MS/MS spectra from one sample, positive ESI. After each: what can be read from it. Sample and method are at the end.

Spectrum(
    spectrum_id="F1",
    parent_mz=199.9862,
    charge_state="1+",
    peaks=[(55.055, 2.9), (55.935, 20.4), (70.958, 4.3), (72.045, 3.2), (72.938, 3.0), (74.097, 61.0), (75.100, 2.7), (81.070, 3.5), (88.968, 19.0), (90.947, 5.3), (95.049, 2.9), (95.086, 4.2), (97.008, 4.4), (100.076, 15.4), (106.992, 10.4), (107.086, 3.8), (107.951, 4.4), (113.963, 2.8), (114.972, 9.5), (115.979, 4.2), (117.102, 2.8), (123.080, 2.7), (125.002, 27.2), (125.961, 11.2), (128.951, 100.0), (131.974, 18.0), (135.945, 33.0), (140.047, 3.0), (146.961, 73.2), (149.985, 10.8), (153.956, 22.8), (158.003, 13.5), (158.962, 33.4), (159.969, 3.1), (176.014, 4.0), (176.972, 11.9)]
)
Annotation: Likely inorganic or metal-containing ion. (p = 0.80). It comes off at 3.4 min.

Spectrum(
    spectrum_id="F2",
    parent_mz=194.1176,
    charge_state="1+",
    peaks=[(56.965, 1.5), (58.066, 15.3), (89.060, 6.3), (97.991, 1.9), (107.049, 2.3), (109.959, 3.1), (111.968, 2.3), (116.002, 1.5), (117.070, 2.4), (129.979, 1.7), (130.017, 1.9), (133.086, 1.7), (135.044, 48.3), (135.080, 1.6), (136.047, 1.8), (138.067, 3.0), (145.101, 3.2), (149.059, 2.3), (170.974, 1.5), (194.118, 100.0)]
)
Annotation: [M]+ of C11H16NO2; best candidate, uncertain: (4-carboxyphenyl)methyl-trimethylazanium, C[N+](C)(C)Cc1ccc(C(=O)O)cc1. (p = 0.54). It comes off at 3.5 min.
Peak formulas, by exact mass: 194.118 precursor | 149.059 C9H9O2+ (loss of C2H7N) | 135.044 C8H7O2+ (loss of C3H9N) | 117.070 C9H9+ (loss of C2H7NO2) | 107.049 C7H7O+ (loss of C4H9NO) | 58.066 C3H8N+ (loss of C8H8O2)
Candidates for C11H16NO2 [M]+, with the chance of each: (4-carboxyphenyl)methyl-trimethylazanium, C[N+](C)(C)Cc1ccc(C(=O)O)cc1 0.54 | (3-carboxyphenyl)methyl-trimethylazanium, C[N+](C)(C)Cc1cccc(C(=O)O)c1 0.06 | none of these 0.40

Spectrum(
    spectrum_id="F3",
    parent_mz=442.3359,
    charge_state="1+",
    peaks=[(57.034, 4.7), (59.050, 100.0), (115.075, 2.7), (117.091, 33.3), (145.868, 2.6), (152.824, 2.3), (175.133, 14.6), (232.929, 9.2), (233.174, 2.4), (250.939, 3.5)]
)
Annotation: [M+NH4]+ of C21H44O8, probably PPG (7), CC(O)COC(C)COC(C)COC(C)COC(C)COC(C)COC(C)CO. Likely class: Organooxygen compounds. (p = 0.85). It comes off at 3.5 min.
Peak formulas, by exact mass: 175.133 C9H19O3+ | 117.091 C6H13O2+ | 59.050 C3H7O+ | 57.034 C3H5O+
Candidates for C21H44O8 [M+NH4]+, with the chance of each: PPG (7), CC(O)COC(C)COC(C)COC(C)COC(C)COC(C)COC(C)CO 0.85 | CC(O)COCC(C)OCC(C)OCC(C)OCC(C)OCC(C)OCC(C)O 0.03 | none of these 0.12

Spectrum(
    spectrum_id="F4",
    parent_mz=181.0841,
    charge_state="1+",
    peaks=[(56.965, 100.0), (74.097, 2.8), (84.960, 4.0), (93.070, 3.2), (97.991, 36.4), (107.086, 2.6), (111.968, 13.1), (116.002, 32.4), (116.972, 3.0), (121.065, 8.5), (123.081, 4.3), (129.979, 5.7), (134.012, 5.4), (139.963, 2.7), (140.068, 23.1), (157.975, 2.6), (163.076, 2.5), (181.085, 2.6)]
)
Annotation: Ion formula probably C8H14NaO3+. The call may need more than this one scan. Much of the strong signal is not assigned to this ion. It comes off at 3.5 min.

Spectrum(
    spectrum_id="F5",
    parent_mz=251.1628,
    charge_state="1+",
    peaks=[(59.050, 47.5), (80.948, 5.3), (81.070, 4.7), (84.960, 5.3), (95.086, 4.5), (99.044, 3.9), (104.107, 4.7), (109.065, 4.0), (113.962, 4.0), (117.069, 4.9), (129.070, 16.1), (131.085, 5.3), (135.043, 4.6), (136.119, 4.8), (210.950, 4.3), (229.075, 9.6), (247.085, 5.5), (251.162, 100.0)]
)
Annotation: Ion formula probably C13H24NaO3+. A better scan would help confirm this. (p = 0.72). It comes off at 3.5 min.
Peak formulas, by exact mass: 251.162 precursor | 131.085 C10H11+ (loss of C3H13NaO3) | 117.069 C9H9+ (loss of C4H15NaO3) | 109.065 C7H9O+ (loss of C6H15NaO2) | 99.044 C5H7O2+ (loss of C8H17NaO) | 95.086 C7H11+ (loss of C6H13NaO3) | 81.070 C6H9+ (loss of C7H15NaO3) | 59.050 C3H7O+ (loss of C10H17NaO2)

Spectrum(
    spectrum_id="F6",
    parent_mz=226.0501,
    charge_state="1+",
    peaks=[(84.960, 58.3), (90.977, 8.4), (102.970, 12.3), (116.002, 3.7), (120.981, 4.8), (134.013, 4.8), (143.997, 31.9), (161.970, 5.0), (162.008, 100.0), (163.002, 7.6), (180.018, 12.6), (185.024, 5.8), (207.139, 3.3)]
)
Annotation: Probably not a sample metabolite as such: calcium adduct ion, CaC7H12N3O3+. (p = 0.79). It comes off at 3.5 min.

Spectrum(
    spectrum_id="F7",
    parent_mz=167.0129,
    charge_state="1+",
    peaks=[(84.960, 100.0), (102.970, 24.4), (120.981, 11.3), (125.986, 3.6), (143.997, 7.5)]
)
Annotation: Likely inorganic or metal-containing ion. (p = 0.80). It comes off at 3.5 min.

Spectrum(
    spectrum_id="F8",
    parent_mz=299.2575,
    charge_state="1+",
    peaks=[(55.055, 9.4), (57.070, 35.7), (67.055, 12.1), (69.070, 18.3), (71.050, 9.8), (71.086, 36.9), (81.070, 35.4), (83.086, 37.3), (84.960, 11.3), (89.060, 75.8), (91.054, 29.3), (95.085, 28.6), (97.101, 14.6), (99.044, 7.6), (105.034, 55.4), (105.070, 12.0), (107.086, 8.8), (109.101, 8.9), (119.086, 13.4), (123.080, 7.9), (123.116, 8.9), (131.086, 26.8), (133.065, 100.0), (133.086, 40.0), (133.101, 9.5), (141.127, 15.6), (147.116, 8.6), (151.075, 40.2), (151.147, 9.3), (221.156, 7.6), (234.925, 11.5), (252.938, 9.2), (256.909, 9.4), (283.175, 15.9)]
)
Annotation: Likely formula C18H34O3 ([M+H]+, ion C18H35O3+). (p = 0.84). It comes off at 3.6 min.
Peak formulas, by exact mass: 151.147 C11H19+ (loss of C7H16O3) | 147.116 C11H15+ (loss of C7H20O3) | 141.127 C9H17O+ (loss of C9H18O2) | 133.101 C10H13+ (loss of C8H22O3) | 131.086 C10H11+ (loss of C8H24O3) | 123.116 C9H15+ (loss of C9H20O3) | 123.080 C8H11O+ (loss of C10H24O2) | 119.086 C9H11+ (loss of C9H24O3) | 109.101 C8H13+ (loss of C10H22O3) | 107.086 C8H11+ (loss of C10H24O3) | 105.070 C8H9+ (loss of C10H26O3) | 99.044 C5H7O2+ | 97.101 C7H13+ | 95.085 C7H11+ | 91.054 C7H7+ | 83.086 C6H11+ | 81.070 C6H9+ | 71.086 C5H11+ | 71.050 C4H7O+ | 69.070 C5H9+ | 67.055 C5H7+ | 57.070 C4H9+ | 55.055 C4H7+

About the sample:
Organism or sample type: Homo sapiens
MS platform: Q Exactive
Preparation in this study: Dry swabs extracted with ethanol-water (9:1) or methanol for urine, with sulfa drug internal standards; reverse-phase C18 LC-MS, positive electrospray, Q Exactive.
Sample metadata: method: C18 positive ESI, Q Exactive; run type: standard; material: standard mix of compounds
Data set: Amerindians UrbanizationGradient
